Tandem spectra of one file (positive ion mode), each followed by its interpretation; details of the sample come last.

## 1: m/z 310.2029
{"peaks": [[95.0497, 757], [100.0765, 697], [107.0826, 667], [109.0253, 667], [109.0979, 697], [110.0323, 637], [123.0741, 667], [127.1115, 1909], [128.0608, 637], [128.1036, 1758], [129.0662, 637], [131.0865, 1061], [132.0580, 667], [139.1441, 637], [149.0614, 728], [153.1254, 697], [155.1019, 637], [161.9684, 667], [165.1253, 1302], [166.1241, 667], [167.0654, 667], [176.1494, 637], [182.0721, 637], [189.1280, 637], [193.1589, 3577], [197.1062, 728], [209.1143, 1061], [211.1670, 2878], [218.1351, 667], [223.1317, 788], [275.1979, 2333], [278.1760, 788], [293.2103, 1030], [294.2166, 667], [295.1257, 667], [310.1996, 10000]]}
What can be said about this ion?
Tentative composition C17H28NO4+. Observed at 3.8 min.

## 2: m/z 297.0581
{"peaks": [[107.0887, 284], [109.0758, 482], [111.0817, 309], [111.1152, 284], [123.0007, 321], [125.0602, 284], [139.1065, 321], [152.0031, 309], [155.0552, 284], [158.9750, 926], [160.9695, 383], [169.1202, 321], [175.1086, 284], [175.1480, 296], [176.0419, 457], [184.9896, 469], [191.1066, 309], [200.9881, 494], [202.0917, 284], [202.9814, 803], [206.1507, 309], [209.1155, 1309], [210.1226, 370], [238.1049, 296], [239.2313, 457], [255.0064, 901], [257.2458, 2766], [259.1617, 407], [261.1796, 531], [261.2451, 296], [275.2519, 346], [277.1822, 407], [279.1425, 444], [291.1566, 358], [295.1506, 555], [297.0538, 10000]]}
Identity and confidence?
Tentative composition C14H15Cl2N2O+. Observed at 3.8 min.

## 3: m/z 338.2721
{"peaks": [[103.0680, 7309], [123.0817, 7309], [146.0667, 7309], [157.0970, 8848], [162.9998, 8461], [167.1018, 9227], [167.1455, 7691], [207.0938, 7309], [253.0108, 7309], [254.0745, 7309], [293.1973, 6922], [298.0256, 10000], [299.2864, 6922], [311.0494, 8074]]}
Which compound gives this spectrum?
Tentative composition C20H36NO3+. A better scan would help confirm this. Observed at 4.8 min.

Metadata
Organism or sample type: Homo sapiens
Acquired on: maXis
Preparation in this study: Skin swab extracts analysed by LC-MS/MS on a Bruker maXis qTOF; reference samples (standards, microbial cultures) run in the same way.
Material: skin swab
Study: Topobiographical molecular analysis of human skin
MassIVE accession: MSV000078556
